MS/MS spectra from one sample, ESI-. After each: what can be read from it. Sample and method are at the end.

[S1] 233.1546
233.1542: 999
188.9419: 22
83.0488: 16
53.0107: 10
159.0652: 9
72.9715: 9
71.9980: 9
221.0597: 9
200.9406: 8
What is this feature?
Best ion formula, uncertain: C15H21O2-. Another ion of the same compound would help confirm this. Observed at 8.3 min. CE 21.5.

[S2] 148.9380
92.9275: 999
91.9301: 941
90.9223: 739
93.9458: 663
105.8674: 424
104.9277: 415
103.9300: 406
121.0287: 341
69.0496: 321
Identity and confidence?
Likely inorganic or metal-containing ion. Estimated probability 0.80. The spectrum may be mixed. Observed at 8.3 min. CE 21.5.

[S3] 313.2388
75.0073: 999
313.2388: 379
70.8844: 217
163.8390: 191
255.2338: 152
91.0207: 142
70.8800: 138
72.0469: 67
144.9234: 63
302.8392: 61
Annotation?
Likely formula C18H34O4 ([M-H]-, ion C18H33O4-). Observed at 8.3 min. CE 21.5.

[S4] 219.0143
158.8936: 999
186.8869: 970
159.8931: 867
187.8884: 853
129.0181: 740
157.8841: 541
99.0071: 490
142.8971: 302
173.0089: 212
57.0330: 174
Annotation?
Likely inorganic or metal-containing ion. Estimated probability 0.80. Observed at 8.3 min. CE 21.5.

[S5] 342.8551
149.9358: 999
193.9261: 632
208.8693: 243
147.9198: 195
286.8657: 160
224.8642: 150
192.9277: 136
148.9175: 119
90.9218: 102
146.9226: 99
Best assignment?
Likely inorganic or metal-containing ion. Estimated probability 0.80. Observed at 8.3 min. CE 21.5.

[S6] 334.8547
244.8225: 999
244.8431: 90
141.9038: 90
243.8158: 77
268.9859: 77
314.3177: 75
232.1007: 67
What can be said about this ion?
Likely inorganic or metal-containing ion. A better scan would help confirm this. Estimated probability 0.78. Observed at 8.3 min. CE 21.5.

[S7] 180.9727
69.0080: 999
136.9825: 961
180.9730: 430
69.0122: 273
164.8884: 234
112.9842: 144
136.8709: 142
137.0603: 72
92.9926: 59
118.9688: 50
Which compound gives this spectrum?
Likely inorganic or metal-containing ion. A better scan would help confirm this. Estimated probability 0.78. Observed at 8.3 min. CE 21.5.

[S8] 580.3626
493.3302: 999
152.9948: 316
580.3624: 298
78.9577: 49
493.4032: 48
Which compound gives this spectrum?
Probably PS O-22:0, C28H56NO9P, as [M-H]-. Estimated probability 0.83. Observed at 8.3 min. CE 21.5.

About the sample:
Organism: Solanum lycopersicum
Instrument: Thermo Q Exactive Plus Orbitrap
Strain: Moneymaker
Material: roots
Treatment: hypoxia (48 h waterlogging)
Extract: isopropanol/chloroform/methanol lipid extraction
Method: C30 reversed phase, negative mode
This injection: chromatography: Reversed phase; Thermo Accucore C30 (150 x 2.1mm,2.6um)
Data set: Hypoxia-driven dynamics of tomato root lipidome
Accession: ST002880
